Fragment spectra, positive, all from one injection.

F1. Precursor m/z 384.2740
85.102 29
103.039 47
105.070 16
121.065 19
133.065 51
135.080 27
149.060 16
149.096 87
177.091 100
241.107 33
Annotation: Likely formula C21H34O5 ([M+NH4]+, ion C21H38NO5+). Retention time: 10.6 min.
Peak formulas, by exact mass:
- 85.102 C6H13+
- 103.039 C4H7O3+
- 105.070 C8H9+
- 121.065 C8H9O+
- 133.065 C9H9O+
- 135.080 C9H11O+
- 149.060 C9H9O2+
- 149.096 C10H13O+
- 177.091 C11H13O2+
- 241.107 C12H17O5+

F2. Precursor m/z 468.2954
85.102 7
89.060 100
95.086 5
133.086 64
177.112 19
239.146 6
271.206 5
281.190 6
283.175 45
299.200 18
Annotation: Ranked ion formulas (unconfirmed): C25H42NO7+ (77% of fragment height). Assuming C25H42NO7+: peaks explained: 283.175 C12H27O7+, 271.206 C19H27O+, 95.086 C7H11+, 85.102 C6H13+. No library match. Retention time: 10.8 min.

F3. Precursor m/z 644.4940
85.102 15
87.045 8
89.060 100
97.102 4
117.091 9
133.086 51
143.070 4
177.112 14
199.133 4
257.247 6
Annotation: [M+NH4]+ of C32H66O11; a weak lead is CCCCCCCCCCCCOCCOCCOCCOCCOCCOCCOCCOCCOCCOCCO or something close to it. Likely class: Organooxygen compounds. Retention time: 10.8 min.
Peak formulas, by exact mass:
- 85.102 C6H13+
- 87.045 C4H7O2+
- 89.060 C4H9O2+
- 97.102 C7H13+
- 117.091 C6H13O2+
- 133.086 C6H13O3+
- 143.070 C7H11O3+
- 177.112 C8H17O4+
- 257.247 C16H33O2+
Candidates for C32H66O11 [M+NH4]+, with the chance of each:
- CCCCCCCCCCCCOCCOCCOCCOCCOCCOCCOCCOCCOCCOCCO 0.67
- CC(C)CC(C)CC(CC(C)C)OCCOCCOCCOCCOCCOCCOCCOCCOCCOCCO 0.03
- not listed 0.30

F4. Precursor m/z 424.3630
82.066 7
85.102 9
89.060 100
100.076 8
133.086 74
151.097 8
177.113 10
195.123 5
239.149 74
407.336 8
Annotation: [M+NH4]+ of C22H46O6; a weak lead is Laureth-5, CCCCCCCCCCCCOCCOCCOCCOCCOCCO or something close to it. Likely class: Organooxygen compounds. Retention time: 10.8 min.
Peak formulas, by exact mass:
- 85.102 C6H13+
- 151.097 C6H15O4+
- 195.123 C8H19O5+
- 239.149 C10H23O6+
- 407.336 C22H47O6+ (loss of NH3)
Candidates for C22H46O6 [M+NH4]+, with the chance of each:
- Laureth-5, CCCCCCCCCCCCOCCOCCOCCOCCOCCO 0.54
- not listed 0.46

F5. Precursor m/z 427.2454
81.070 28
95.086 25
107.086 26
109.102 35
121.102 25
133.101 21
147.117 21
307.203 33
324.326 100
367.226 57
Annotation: Mass differences fit C2H4O2 to 367.226. Low-mass fragments fit 147.117 C11H15+, 133.101 C10H13+, 121.102 C9H13+, 109.102 C8H13+, 107.086 C8H11+, 95.086 C7H11+. Formula: undetermined. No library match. Retention time: 10.8 min.

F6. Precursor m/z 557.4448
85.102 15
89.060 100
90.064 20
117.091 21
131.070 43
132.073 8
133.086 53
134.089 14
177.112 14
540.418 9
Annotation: [M+NH4]+ of C28H58O9; a weak lead is Octaethylene glycol monododecyl ether, CCCCCCCCCCCCOCCOCCOCCOCCOCCOCCOCCOCCO or something close to it. Likely class: Organooxygen compounds. The selected precursor is its M+1 isotope peak. Retention time: 10.8 min.

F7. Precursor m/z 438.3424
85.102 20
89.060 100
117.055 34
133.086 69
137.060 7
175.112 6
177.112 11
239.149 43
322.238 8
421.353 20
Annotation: Ion formula probably C22H48NO7+. Retention time: 10.9 min.
Peak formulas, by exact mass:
- 85.102 C6H13+
- 89.060 C4H9O2+
- 117.055 C5H9O3+
- 133.086 C6H13O3+
- 137.060 C8H9O2+
- 175.112 C12H15O+
- 177.112 C8H17O4+
- 239.149 C10H23O6+
- 322.238 C19H32NO3+

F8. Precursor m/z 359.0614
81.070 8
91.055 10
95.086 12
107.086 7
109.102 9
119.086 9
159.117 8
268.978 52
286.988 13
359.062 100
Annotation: Low-mass fragments fit 119.086 C9H11+, 109.102 C8H13+, 107.086 C8H11+, 95.086 C7H11+, 91.055 C7H7+, 81.070 C6H9+. Possible markers: 91.055 (benzyl or tropylium). Formula: undetermined. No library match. Retention time: 11.0 min.

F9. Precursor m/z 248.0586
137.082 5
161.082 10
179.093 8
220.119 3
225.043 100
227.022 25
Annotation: Low-mass fragments fit 161.082 C8H9N4+. Formula: undetermined. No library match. Retention time: 11.2 min.

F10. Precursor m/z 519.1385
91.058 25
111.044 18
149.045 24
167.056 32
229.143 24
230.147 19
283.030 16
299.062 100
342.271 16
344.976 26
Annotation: Low-mass fragments fit 149.045 C5H9O5+, 111.044 C6H7O2+. Formula: undetermined. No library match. Retention time: 11.2 min.

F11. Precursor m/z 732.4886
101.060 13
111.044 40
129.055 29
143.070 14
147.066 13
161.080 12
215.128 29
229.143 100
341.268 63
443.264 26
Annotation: Ion formula probably C38H70NO12+. Retention time: 11.4 min.
Peak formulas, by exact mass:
- 101.060 C5H9O2+
- 111.044 C6H7O2+
- 129.055 C6H9O3+
- 143.070 C7H11O3+
- 147.066 C6H11O4+
- 161.080 C7H13O4+
- 215.128 C11H19O4+
- 229.143 C12H21O4+
- 341.268 C20H37O4+
- 443.264 C23H39O8+

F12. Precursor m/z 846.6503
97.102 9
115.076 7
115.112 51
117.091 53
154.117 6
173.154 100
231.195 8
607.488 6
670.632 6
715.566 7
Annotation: Likely formula C43H88O14 ([M+NH4]+, ion C43H92NO14+). Likely class: Organooxygen compounds. Retention time: 11.4 min.
Peak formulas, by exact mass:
- 97.102 C7H13+
- 115.076 C6H11O2+
- 115.112 C7H15O+
- 117.091 C6H13O2+
- 173.154 C10H21O2+
- 231.195 C13H27O3+
Candidates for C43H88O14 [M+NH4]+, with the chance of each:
- CCCCOCC(C)OCC(C)OCC(C)OCC(C)OCC(C)OCC(C)OCC(C)OCC(C)OCC(C)OCC(C)OCC(C)OCC(C)OCC(C)O (in silico) 0.17
- CCCCOC(C)COC(C)COC(C)COC(C)COC(C)COC(C)COC(C)COC(C)COC(C)COC(C)COC(C)COC(C)COC(C)CO 0.09
- not listed 0.74

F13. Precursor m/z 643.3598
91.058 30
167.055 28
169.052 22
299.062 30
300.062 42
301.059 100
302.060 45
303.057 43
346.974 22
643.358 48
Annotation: Ion formula probably C38H52NaO7+. This ion alone may not settle the call. Much of the strong signal is not assigned to this ion. Retention time: 11.4 min.

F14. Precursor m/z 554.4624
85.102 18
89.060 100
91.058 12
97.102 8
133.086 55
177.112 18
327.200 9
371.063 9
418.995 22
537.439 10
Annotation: [M+NH4]+ of C29H60O8; a weak lead is CCCCCCCCCCCCCCCOCCOCCOCCOCCOCCOCCOCCO or something close to it. Likely class: Organooxygen compounds. Retention time: 11.5 min.
Peak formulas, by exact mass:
- 85.102 C6H13+
- 97.102 C7H13+
Candidates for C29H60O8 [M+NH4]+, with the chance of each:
- CCCCCCCCCCCCCCCOCCOCCOCCOCCOCCOCCOCCO 0.42
- not listed 0.58

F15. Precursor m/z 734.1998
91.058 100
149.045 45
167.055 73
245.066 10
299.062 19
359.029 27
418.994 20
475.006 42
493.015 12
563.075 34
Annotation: Likely siloxane background ion. Retention time: 11.5 min.

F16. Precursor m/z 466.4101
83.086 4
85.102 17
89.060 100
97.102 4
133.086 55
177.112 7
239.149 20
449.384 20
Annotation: [M+NH4]+ of C25H52O6; a weak lead is CCCCCCCCCCCCCCCOCCOCCOCCOCCOCCO or something close to it. Likely class: Organooxygen compounds. Retention time: 11.6 min.
Peak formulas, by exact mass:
- 83.086 C6H11+
- 85.102 C6H13+
- 239.149 C10H23O6+
- 449.384 C25H53O6+ (loss of NH3)
Candidates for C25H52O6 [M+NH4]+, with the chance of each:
- CCCCCCCCCCCCCCCOCCOCCOCCOCCOCCO 0.53
- not listed 0.47

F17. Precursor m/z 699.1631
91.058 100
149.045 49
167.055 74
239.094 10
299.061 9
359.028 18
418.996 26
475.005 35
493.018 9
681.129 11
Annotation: Likely siloxane background ion. Retention time: 11.6 min.

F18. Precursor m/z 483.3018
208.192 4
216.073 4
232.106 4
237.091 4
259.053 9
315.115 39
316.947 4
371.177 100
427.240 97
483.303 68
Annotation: Likely formula C30H43O3P ([M+H]+, ion C30H44O3P+). Likely class: Benzene and substituted derivatives. Retention time: 11.8 min.
Peak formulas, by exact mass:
- 259.053 C14H12O3P+
- 315.115 C18H20O3P+
- 371.177 C22H28O3P+
- 427.240 C26H36O3P+ (loss of C4H8)
- 483.303 C30H44O3P+ precursor
Candidates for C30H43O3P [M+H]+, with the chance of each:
- CC(C)(C)c1cc2c(c(C(C)(C)C)c1)OP(C=O)Oc1c(cc(C(C)(C)C)cc1C(C)(C)C)C2 0.21
- not listed 0.79

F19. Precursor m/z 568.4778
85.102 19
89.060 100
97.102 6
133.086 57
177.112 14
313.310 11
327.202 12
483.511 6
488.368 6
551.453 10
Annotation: [M+NH4]+ of C30H62O8; a weak lead is CCCCCCCCCCCCCCCCOCCOCCOCCOCCOCCOCCOCCO or something close to it. Likely class: Organooxygen compounds. Retention time: 11.8 min.
Peak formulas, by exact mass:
- 85.102 C6H13+
- 97.102 C7H13+
- 327.202 C14H31O8+
- 551.453 C30H63O8+ (loss of NH3)
Candidates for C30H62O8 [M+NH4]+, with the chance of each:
- CCCCCCCCCCCCCCCCOCCOCCOCCOCCOCCOCCOCCO 0.69
- not listed 0.31

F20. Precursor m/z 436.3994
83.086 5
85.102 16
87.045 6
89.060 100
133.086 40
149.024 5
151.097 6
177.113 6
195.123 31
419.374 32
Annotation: [M+NH4]+ of C24H50O5; probably 2-[2-[2-(2-hexadecoxyethoxy)ethoxy]ethoxy]ethanol, CCCCCCCCCCCCCCCCOCCOCCOCCOCCO or a near isomer. Likely class: Organooxygen compounds. Retention time: 11.8 min.
Peak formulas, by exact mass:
- 83.086 C6H11+
- 85.102 C6H13+
- 87.045 C4H7O2+
- 151.097 C6H15O4+
- 195.123 C8H19O5+
- 419.374 C24H51O5+ (loss of NH3)
Candidates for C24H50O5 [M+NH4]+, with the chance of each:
- 2-[2-[2-(2-hexadecoxyethoxy)ethoxy]ethoxy]ethanol, CCCCCCCCCCCCCCCCOCCOCCOCCOCCO 0.73
- not listed 0.27

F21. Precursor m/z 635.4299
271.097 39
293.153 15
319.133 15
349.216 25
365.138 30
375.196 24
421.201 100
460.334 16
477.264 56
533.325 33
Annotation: Likely formula C40H58O6 ([M+H]+, ion C40H59O6+). Retention time: 11.9 min.
Peak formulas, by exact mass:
- 271.097 C16H15O4+
- 293.153 C20H21O2+
- 319.133 C21H19O3+
- 365.138 C22H21O5+
- 375.196 C25H27O3+
- 421.201 C26H29O5+
- 460.334 C32H44O2+•
- 477.264 C30H37O5+

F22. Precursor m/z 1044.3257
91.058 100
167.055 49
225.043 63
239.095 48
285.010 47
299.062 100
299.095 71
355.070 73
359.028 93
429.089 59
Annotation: Likely siloxane background ion. Retention time: 12.3 min.

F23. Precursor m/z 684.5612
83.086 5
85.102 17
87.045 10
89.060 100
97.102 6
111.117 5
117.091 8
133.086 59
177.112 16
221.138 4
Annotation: [M+NH4]+ of C36H74O10; a weak lead is CCCCCCCCCCCCCCCCCCOCCOCCOCCOCCOCCOCCOCCOCCOCCO or something close to it. Likely class: Organooxygen compounds. Retention time: 12.4 min.
Peak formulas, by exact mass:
- 83.086 C6H11+
- 85.102 C6H13+
- 87.045 C4H7O2+
- 97.102 C7H13+
- 111.117 C8H15+
- 117.091 C6H13O2+
Candidates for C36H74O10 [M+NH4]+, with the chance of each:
- CCCCCCCCCCCCCCCCCCOCCOCCOCCOCCOCCOCCOCCOCCOCCO 0.53
- not listed 0.47

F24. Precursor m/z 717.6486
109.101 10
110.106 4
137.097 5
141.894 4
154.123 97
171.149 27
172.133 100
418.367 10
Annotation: Low-mass fragments fit 172.133 C9H18NO2+, 171.149 C9H19N2O+, 154.123 C9H16NO+, 109.101 C8H13+. Ranked ion formulas (unconfirmed): C45H85N2O4+ (75% of fragment height). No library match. Retention time: 12.4 min.

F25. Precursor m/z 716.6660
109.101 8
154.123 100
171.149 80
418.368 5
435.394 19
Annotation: Low-mass fragments fit 171.149 C9H19N2O+, 154.123 C9H16NO+, 109.101 C8H13+. Ranked ion formulas (unconfirmed): C45H86N3O3+ (100% of fragment height). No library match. Retention time: 12.5 min.

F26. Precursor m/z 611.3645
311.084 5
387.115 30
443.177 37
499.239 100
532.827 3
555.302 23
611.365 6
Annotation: Ion formula probably C40H52O3P+. Likely class: Benzene and substituted derivatives. Retention time: 12.6 min.
Peak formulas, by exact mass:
- 311.084 C18H16O3P+
- 387.115 C24H20O3P+
- 443.177 C28H28O3P+
- 499.239 C32H36O3P+
- 555.302 C36H44O3P+ (loss of C4H8)
- 611.365 C40H52O3P+ precursor
Candidates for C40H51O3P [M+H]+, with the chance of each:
- CC(C)(C)c1ccc(OP(Oc2ccc(-c3ccccc3)cc2)Oc2ccc(C(C)(C)C)cc2C(C)(C)C)c(C(C)(C)C)c1 (in silico) 0.10
- not listed 0.90

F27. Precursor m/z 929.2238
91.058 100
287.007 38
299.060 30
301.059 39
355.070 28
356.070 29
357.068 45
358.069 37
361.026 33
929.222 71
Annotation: Formula: undetermined. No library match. Retention time: 12.7 min.

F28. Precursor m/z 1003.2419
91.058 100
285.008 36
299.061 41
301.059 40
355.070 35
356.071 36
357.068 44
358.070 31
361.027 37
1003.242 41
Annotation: Formula: undetermined. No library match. Retention time: 12.9 min.

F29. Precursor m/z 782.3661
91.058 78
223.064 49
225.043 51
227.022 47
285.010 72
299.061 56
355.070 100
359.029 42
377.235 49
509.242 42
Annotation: Formula: undetermined. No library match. Retention time: 13.0 min.

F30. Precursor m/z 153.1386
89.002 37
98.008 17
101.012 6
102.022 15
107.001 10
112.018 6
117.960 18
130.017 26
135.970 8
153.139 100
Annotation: Ion formula probably C9H17N2+. This spectrum alone may not be enough to confirm it. Retention time: 13.1 min.

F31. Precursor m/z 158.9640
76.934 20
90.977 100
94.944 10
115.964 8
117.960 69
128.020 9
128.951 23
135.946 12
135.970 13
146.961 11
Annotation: Likely inorganic or metal-containing ion. Retention time: 13.1 min.

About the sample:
Source given for the study: environmental samples
Acquired on: Q Exactive
Preparation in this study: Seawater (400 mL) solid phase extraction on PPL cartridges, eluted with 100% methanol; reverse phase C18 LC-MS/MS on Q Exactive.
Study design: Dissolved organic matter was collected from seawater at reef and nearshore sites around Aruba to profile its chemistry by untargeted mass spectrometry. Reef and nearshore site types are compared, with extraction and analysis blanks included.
Run details: setting: nearshore; extract: solid phase extraction (PPL), methanol elution; material: seawater dissolved organic matter; method: C18 reverse phase, Q Exactive; depth (m): 11
Data set: DOM samples from Aruba 2019
Tags: dissolved organic matter
MassIVE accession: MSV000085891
